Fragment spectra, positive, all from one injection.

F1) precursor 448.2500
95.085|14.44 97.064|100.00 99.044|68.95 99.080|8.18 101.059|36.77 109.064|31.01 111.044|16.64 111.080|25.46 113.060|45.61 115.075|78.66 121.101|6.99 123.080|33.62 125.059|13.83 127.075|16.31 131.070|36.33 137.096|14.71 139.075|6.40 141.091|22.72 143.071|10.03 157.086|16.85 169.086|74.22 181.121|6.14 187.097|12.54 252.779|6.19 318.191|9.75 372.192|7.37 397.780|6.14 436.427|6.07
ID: Low-mass fragments fit 157.086 C8H13O3+, 143.071 C7H11O3+, 141.091 C8H13O2+, 137.096 C9H13O+, 131.070 C6H11O3+, 127.075 C7H11O2+, 125.059 C7H9O2+, 123.080 C8H11O+, 121.101 C9H13+, 115.075 C6H11O2+, 113.060 C6H9O2+, 111.080 C7H11O+, 111.044 C6H7O2+, 109.064 C7H9O+, 101.059 C5H9O2+, 99.044 C5H7O2+, 97.064 C6H9O+, 95.085 C7H11+. Formula candidates: C25H38NO4S+, score 0.20. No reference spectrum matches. RT = 3.0 min

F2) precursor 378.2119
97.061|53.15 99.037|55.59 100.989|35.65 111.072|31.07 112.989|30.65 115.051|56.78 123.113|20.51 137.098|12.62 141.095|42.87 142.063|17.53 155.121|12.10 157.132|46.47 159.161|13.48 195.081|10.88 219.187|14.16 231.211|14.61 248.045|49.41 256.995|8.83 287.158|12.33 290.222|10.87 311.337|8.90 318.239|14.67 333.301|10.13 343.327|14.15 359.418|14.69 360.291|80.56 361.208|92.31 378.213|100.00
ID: Low-mass fragments fit 159.161 C7H19N4+. No formula scored well. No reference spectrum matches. RT = 3.2 min

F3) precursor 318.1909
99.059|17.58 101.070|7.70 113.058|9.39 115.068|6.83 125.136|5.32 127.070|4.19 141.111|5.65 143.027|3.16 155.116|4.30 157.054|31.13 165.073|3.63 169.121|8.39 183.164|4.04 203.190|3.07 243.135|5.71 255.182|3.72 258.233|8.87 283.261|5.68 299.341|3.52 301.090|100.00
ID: Ion formula C15H28NO6+; adduct and structure open. A better scan would help confirm this. Much of the strong signal is not assigned to this ion. RT = 3.3 min

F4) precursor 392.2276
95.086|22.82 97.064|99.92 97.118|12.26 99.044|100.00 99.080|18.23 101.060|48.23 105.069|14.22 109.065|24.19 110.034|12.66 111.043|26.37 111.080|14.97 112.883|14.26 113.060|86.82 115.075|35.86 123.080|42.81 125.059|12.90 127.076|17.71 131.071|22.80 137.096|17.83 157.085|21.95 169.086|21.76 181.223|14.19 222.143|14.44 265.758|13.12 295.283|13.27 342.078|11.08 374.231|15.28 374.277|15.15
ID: Best ion formula, uncertain: C18H34NO8+. RT = 2.9 min.
Assigned peaks: 169.086 = C9H13O3+; 157.085 = C8H13O3+; 137.096 = C9H13O+; 131.071 = C6H11O3+; 127.076 = C7H11O2+; 125.059 = C7H9O2+; 123.080 = C8H11O+; 115.075 = C6H11O2+; 113.060 = C6H9O2+; 111.080 = C7H11O+; 111.043 = C6H7O2+; 109.065 = C7H9O+; 105.069 = C8H9+; 101.060 = C5H9O2+; 99.080 = C6H11O+; 99.044 = C5H7O2+; 97.064 = C6H9O+; 95.086 = C7H11+

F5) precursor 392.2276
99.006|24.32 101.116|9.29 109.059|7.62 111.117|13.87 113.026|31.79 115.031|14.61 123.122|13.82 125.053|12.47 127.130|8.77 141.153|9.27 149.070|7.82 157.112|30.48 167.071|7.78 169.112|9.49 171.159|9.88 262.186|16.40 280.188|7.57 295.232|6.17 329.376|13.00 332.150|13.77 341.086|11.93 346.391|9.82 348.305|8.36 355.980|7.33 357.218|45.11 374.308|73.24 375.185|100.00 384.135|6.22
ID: Low-mass fragments fit 167.071 C9H11O3+. No formula scored well. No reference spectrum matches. RT = 3.3 min

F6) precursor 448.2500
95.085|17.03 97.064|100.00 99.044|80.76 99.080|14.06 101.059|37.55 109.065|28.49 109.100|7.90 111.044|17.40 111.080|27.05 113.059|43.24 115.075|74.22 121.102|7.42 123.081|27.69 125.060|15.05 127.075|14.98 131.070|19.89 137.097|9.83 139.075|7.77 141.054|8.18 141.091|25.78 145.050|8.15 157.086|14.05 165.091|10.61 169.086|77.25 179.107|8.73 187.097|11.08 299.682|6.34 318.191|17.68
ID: Low-mass fragments fit 165.091 C10H13O2+, 157.086 C8H13O3+, 145.050 C6H9O4+, 141.091 C8H13O2+, 141.054 C7H9O3+, 137.097 C9H13O+, 131.070 C6H11O3+, 127.075 C7H11O2+, 125.060 C7H9O2+, 123.081 C8H11O+, 121.102 C9H13+, 115.075 C6H11O2+, 113.059 C6H9O2+, 111.080 C7H11O+, 111.044 C6H7O2+, 109.065 C7H9O+, 101.059 C5H9O2+, 99.080 C6H11O+, 99.044 C5H7O2+, 97.064 C6H9O+, 95.085 C7H11+. Formula candidates: C25H38NO4S+, score 0.23. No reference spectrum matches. RT = 3.2 min

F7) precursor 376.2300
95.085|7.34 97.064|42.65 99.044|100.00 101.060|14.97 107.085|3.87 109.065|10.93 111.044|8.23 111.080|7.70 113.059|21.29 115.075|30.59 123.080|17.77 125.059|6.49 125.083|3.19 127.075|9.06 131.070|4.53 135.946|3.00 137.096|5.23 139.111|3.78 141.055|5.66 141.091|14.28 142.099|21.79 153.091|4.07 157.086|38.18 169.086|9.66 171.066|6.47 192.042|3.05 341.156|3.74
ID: Formula candidates: C16H35NNaO7+, score 0.81. Top candidate: [M+Na]+ of C16H35NO7. Assuming C16H35NNaO7+: peaks explained: 169.086 C9H13O3+, 157.086 C8H13O3+, 153.091 C9H13O2+, 141.091 C8H13O2+, 141.055 C7H9O3+, 137.096 C9H13O+, 131.070 C6H11O3+, 127.075 C7H11O2+, 125.059 C7H9O2+, 123.080 C8H11O+, 115.075 C6H11O2+, 113.059 C6H9O2+, 111.080 C7H11O+, 111.044 C6H7O2+, 109.065 C7H9O+, 101.060 C5H9O2+, 99.044 C5H7O2+, 97.064 C6H9O+, 95.085 C7H11+. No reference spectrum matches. RT = 3.2 min

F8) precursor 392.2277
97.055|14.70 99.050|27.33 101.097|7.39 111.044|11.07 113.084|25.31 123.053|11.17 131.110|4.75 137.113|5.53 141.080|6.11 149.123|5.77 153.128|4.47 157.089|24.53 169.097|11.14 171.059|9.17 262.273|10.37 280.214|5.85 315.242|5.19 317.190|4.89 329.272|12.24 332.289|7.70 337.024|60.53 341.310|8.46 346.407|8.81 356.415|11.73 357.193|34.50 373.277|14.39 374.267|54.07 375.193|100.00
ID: Best ion formula, uncertain: C19H30N5O4+. A better scan would help confirm this. RT = 3.1 min

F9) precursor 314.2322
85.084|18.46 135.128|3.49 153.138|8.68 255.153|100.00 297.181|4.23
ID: Best ion formula, uncertain: C17H32NO4+. Much of the strong signal is not assigned to this ion. RT = 3.1 min

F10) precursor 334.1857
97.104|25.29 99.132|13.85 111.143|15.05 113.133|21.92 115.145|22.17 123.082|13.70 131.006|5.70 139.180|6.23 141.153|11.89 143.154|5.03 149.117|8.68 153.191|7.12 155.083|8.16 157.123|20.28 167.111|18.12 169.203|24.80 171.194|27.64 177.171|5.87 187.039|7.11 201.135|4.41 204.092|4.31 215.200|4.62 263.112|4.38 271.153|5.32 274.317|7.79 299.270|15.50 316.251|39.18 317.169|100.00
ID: Ion formula C15H28NO7+; adduct and structure open. A better scan would help confirm this. Much of the strong signal is not assigned to this ion. RT = 3.2 min

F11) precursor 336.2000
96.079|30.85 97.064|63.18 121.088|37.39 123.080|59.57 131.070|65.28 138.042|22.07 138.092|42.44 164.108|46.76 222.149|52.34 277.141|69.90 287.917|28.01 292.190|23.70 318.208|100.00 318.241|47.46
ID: Low-mass fragments fit 131.070 C6H11O3+, 123.080 C8H11O+. No formula scored well. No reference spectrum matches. RT = 3.2 min

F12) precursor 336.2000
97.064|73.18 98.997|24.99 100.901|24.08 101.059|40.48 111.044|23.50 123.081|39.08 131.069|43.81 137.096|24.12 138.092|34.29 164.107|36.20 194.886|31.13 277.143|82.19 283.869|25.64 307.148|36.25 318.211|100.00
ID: Low-mass fragments fit 164.107 C10H14NO+, 137.096 C9H13O+, 123.081 C8H11O+, 97.064 C6H9O+. No formula scored well. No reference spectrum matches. RT = 3.0 min

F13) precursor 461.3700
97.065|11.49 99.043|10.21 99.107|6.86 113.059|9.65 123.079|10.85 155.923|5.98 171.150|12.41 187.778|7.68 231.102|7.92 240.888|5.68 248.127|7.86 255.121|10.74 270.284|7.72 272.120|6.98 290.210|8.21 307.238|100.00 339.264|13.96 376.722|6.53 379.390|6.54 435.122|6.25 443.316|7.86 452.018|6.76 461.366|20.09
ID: Low-mass fragments fit 171.150 C9H19N2O+, 113.059 C6H9O2+, 97.065 C6H9O+. No formula scored well. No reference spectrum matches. RT = 3.2 min

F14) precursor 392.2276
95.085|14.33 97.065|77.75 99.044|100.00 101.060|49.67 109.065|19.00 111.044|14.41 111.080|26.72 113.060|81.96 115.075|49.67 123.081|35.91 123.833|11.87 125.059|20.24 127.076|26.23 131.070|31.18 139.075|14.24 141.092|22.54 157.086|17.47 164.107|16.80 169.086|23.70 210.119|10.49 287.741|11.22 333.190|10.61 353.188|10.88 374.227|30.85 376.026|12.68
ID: Best ion formula, uncertain: C18H34NO8+. RT = 3.3 min.
Assigned peaks: 333.190 = C16H29O7+ loss of C2H5NO; 169.086 = C9H13O3+; 164.107 = C10H14NO+; 157.086 = C8H13O3+; 141.092 = C8H13O2+; 139.075 = C8H11O2+; 131.070 = C6H11O3+; 127.076 = C7H11O2+; 125.059 = C7H9O2+; 123.081 = C8H11O+; 115.075 = C6H11O2+; 113.060 = C6H9O2+; 111.080 = C7H11O+; 111.044 = C6H7O2+; 109.065 = C7H9O+; 101.060 = C5H9O2+; 99.044 = C5H7O2+; 97.065 = C6H9O+; 95.085 = C7H11+

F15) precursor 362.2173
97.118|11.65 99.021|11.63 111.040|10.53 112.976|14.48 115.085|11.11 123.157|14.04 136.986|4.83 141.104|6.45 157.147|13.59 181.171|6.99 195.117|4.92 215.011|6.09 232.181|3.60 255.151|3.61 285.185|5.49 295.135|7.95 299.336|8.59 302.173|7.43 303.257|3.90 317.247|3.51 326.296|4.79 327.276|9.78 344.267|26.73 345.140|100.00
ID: Ion formula C17H32NO7+; adduct and structure open. A better scan would help confirm this. Much of the strong signal is not assigned to this ion. RT = 3.2 min

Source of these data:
Sample origin: Homo sapiens
Mass spectrometer: LTQ Velos ETD
Material: blood plasma
Method: LC-MS/MS lipidomics, positive mode
Project: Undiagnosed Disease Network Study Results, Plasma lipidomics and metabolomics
